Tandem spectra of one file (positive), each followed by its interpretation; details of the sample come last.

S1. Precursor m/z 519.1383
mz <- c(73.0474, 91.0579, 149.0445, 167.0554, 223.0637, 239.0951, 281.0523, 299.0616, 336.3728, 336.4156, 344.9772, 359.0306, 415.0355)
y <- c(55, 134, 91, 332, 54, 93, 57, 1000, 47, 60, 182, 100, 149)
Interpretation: Reads as siloxane background ion. Confidence 0.95. Elutes at 44 s.

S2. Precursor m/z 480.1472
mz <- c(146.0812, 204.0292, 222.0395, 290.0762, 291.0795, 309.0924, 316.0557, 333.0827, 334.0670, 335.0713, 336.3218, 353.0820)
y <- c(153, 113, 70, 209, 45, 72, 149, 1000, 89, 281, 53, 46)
assignment <- c("C6H12NO3+", "C10H6NO4+", "C10H8NO5+", "C13H15NaO6+•", NA, NA, "C14H13NaO7+•", "C13H17O10+", NA, NA, NA, NA)
Interpretation: Ion formula probably C20H27NNaO11+. Class: Carboxylic acids and derivatives. Another ion of the same compound would help confirm this. Confidence 0.88. Elutes at 112 s.

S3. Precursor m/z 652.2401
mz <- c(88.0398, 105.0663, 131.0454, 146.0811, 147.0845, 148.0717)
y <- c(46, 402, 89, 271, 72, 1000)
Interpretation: By mass alone: 146.0811 C6H12NO3+, 105.0663 C3H9N2O2+. Elutes at 112 s.

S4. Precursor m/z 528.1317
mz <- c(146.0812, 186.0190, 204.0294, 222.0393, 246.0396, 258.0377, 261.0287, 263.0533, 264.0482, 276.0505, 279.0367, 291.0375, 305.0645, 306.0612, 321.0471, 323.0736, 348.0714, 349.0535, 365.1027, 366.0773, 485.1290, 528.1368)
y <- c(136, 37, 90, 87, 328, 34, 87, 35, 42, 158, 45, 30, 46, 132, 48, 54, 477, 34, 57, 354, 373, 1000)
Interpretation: Tentative formulas, best first: C26H26NO9S+ (100% of fragment height). If C26H26NO9S+: peaks explained: 485.1290 C25H25O8S+, 366.0773 C23H12NO4+, 365.1027 C21H17O6+, 349.0535 C20H13O4S+, 323.0736 C19H15O3S+, 306.0612 C14H12NO7+, 305.0645 C19H13O2S+, 276.0505 C13H10NO6+, 264.0482 C16H10NOS+, 263.0533 C17H11OS+, 261.0287 C6H13O9S+, 246.0396 C12H8NO5+, 222.0393 C10H8NO5+, 204.0294 C10H6NO4+, 146.0812 C6H12NO3+. Mass differences fit HNCO to 485.1290. Elutes at 112 s.

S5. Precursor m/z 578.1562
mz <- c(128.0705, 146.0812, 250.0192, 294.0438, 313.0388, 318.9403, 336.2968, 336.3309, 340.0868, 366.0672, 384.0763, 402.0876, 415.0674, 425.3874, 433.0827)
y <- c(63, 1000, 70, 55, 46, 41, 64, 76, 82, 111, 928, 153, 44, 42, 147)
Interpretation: Tentative formulas, best first: C23H32NO14S+ (83% of fragment height). By mass alone: 146.0812 C6H12NO3+. Elutes at 113 s.

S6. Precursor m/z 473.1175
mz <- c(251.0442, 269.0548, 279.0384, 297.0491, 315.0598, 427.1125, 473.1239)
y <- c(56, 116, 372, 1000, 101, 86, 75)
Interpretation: Tentative formulas, best first: C20H22N2NaO10+ (86% of fragment height). Elutes at 113 s.

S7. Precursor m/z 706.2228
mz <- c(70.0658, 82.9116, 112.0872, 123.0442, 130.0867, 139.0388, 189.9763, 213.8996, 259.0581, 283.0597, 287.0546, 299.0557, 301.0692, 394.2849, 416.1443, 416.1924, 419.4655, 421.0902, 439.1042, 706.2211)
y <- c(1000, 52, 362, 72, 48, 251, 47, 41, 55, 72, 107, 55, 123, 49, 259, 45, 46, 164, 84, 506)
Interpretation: By mass alone: 112.0872 C5H10N3+, 70.0658 C4H8N+. Elutes at 117 s.

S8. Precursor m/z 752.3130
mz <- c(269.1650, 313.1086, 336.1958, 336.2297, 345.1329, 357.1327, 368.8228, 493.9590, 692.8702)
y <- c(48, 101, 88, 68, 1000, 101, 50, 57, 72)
assignment <- c(NA, "C18H17O5+", "C22H26NO2+", NA, "C19H21O6+", "C20H21O6+", NA, NA, NA)
Interpretation: C36H50NO16+; most likely C36H46O16 as [M+NH4]+. No structure assigned. Confidence 0.90. Elutes at 258 s.

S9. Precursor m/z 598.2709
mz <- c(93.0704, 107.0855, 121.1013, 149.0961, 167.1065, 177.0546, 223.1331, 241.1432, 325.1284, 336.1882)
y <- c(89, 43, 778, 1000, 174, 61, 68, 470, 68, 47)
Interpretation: Tentative formulas, best first: C25H44NO15+ (83% of fragment height). The first would be C25H40O15 as [M+NH4]+. If C25H44NO15+: main product ions: 325.1284 C16H21O7+, 241.1432 C13H21O4+, 223.1331 C13H19O3+, 177.0546 C10H9O3+, 167.1065 C10H15O2+, 149.0961 C10H13O+, 107.0855 C8H11+, 93.0704 C7H9+. Elutes at 262 s.

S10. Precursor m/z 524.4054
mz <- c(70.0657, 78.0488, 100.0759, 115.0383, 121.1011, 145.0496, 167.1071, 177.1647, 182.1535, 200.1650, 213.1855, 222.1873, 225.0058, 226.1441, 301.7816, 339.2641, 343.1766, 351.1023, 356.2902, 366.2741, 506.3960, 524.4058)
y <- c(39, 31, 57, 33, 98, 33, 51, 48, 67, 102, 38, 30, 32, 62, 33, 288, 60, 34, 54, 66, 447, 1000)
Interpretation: Tentative formulas, best first: C29H54N3O5+ (80% of fragment height). The first would be C29H53N3O5 as [M+H]+. If C29H54N3O5+: assigned ions: 506.3960 C29H52N3O4+, 356.2902 C19H38N3O3+, 339.2641 C19H35N2O3+, 226.1441 C12H20NO3+, 213.1855 C13H25O2+, 200.1650 C11H22NO2+, 182.1535 C11H20NO+, 177.1647 C13H21+, 167.1071 C10H15O2+, 145.0496 C6H9O4+, 100.0759 C5H10NO+, 70.0657 C4H8N+. Mass differences fit H2O to 506.3960. Elutes at 264 s.

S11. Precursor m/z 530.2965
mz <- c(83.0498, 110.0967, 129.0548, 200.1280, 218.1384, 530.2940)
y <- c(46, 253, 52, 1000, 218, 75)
assignment <- c("C5H7O+", NA, "C6H9O3+", "C10H18NO3+", "C10H20NO4+", "C26H44NO10+ (precursor)")
Interpretation: Composition C26H44NO10+; not identified further. This scan alone may not settle the call. Confidence 0.93. Elutes at 271 s.

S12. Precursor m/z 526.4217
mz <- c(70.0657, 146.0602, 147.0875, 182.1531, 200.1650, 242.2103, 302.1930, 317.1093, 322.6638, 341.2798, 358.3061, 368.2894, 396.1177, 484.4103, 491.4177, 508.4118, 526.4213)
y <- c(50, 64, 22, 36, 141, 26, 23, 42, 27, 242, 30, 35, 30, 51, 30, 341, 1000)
assignment <- c("C4H8N+", "C9H8NO+", NA, NA, "C11H22NO2+", NA, NA, NA, NA, "C19H37N2O3+", "C19H40N3O3+", NA, NA, "C27H54N3O4+", NA, "C29H54N3O4+", "C29H56N3O5+ (precursor)")
Interpretation: Ion formula probably C29H56N3O5+. Confidence 0.58. Elutes at 274 s.

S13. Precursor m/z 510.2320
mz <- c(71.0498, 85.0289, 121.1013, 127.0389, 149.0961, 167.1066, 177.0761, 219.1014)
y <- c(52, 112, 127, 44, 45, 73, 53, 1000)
assignment <- c("C4H7O+", "C4H5O2+", NA, "C6H7O3+", "C10H13O+", "C10H15O2+", "C7H13O5+", "C13H15O3+")
Interpretation: [M+NH4]+ of C25H32O10; a weak lead is Massonianoside B, COc1cc(C2Oc3c(O)cc(CCCO)cc3C2CO)ccc1OC1OC(C)C(O)C(O)C1O or something close to it. This scan alone may not settle the call. Confidence 0.59. Elutes at 274 s.
Candidates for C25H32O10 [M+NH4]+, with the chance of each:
Massonianoside B, COc1cc(C2Oc3c(O)cc(CCCO)cc3C2CO)ccc1OC1OC(C)C(O)C(O)C1O 0.27
COc1cc(C2Oc3c(O)cc(CCCO)cc3C2COC2OC(C)C(O)C(O)C2O)ccc1O 0.03
not listed 0.70

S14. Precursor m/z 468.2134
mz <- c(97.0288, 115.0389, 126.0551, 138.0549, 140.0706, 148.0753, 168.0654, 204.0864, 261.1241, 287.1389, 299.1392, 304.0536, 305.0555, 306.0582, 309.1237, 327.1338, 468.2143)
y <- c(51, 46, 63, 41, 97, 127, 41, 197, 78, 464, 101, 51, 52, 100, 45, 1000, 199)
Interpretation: Tentative formulas, best first: C25H30N3O6+ (87% of fragment height). The first would be C25H29N3O6 as [M+H]+. If C25H30N3O6+: peaks explained: 327.1338 C18H19N2O4+, 309.1237 C18H17N2O3+, 299.1392 C17H19N2O3+, 287.1389 C16H19N2O3+, 261.1241 C14H17N2O3+, 204.0864 C8H14NO5+, 168.0654 C8H10NO3+, 148.0753 C9H10NO+, 140.0706 C7H10NO2+, 138.0549 C7H8NO2+, 126.0551 C6H8NO2+, 115.0389 C5H7O3+, 97.0288 C5H5O2+. Elutes at 275 s.

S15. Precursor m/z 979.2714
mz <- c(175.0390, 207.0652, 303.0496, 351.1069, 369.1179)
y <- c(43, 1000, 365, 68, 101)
assignment <- c("C10H7O3+", "C11H11O4+", "C15H11O7+", "C17H19O8+", "C17H21O9+")
Interpretation: [M+H]+ of C44H50O25; a weak lead is COc1cc(C=CC(=O)OCC2OC(OC3C(Oc4c(-c5ccc(O)c(O)c5)oc5cc(OC6OC(C)C(O)C(O)C6O)cc(O)c5c4=O)OC(CO)C(O)C3O)C(O)C(O)C2O)cc(OC)c1O or something close to it. Confidence 0.52. Elutes at 276 s.

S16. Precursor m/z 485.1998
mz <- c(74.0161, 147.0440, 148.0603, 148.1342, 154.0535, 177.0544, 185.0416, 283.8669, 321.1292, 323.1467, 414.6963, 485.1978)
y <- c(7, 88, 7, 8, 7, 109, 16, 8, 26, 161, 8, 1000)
assignment <- c(NA, "C9H7O2+", NA, NA, NA, "C10H9O3+", "C6H10NaO5+", NA, NA, "C15H24NaO6+", NA, "C21H34NaO11+ (precursor)")
Interpretation: Ion formula probably C21H34NaO11+. Confidence 0.59. Elutes at 277 s.

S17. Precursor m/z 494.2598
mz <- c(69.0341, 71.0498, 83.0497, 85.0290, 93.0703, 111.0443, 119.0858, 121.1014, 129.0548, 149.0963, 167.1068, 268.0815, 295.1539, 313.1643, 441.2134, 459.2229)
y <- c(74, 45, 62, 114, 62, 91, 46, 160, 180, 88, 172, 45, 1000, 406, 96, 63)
assignment <- c("C4H5O+", "C4H7O+", "C5H7O+", "C4H5O2+", "C7H9+", "C6H7O2+", "C9H11+", NA, "C6H9O3+", "C10H13O+", "C10H15O2+", "C12H14NO6+", NA, "C16H25O6+", "C22H33O9+", "C22H35O10+")
Interpretation: C22H40NO11+; most likely C22H36O11 as [M+NH4]+. No structure assigned. Class: Organooxygen compounds. Confidence 0.99. Elutes at 278 s.

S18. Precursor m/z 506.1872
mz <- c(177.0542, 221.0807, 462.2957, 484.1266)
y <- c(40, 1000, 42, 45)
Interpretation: Tentative formulas, best first: C21H32NO13+ (70% of fragment height). The first would be C21H28O13 as [M+NH4]+. If C21H32NO13+: assigned ions: 221.0807 C12H13O4+, 177.0542 C10H9O3+. Elutes at 287 s.

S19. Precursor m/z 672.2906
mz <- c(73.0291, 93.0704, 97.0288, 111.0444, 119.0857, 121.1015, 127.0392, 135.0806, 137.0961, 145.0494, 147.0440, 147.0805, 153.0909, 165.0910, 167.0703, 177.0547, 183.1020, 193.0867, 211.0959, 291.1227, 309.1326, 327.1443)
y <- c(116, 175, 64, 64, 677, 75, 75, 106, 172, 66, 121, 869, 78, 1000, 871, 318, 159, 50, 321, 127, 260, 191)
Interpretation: By mass alone: 119.0857 C9H11+, 111.0444 C6H7O2+, 97.0288 C5H5O2+, 93.0704 C7H9+, 73.0291 C3H5O2+. Elutes at 287 s.

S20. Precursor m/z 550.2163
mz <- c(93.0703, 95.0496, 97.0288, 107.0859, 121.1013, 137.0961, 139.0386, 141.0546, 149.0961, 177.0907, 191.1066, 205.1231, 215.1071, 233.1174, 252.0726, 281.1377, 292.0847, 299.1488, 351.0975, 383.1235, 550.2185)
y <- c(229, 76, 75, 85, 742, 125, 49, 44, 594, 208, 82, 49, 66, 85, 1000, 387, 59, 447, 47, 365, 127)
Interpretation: By mass alone: 107.0859 C8H11+, 97.0288 C5H5O2+, 95.0496 C6H7O+, 93.0703 C7H9+. Elutes at 289 s.

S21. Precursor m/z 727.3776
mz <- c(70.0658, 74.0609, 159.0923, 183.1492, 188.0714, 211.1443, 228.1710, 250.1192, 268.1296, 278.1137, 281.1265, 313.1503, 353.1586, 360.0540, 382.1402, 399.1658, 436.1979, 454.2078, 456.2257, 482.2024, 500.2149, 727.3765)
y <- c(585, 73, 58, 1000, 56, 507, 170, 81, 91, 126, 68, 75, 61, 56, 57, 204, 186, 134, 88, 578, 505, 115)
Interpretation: By mass alone: 159.0923 C10H11N2+, 74.0609 C3H8NO+, 70.0658 C4H8N+. Elutes at 289 s.

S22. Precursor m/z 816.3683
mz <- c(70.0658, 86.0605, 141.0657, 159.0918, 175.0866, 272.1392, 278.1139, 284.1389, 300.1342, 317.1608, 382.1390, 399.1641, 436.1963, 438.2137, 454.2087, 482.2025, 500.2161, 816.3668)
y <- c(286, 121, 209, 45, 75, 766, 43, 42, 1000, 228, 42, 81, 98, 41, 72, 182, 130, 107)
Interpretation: By mass alone: 141.0657 C6H9N2O2+, 86.0605 C4H8NO+, 70.0658 C4H8N+. Elutes at 289 s.

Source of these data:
Species: Acacia paradoxa
Mass spectrometer: Orbitrap Fusion
This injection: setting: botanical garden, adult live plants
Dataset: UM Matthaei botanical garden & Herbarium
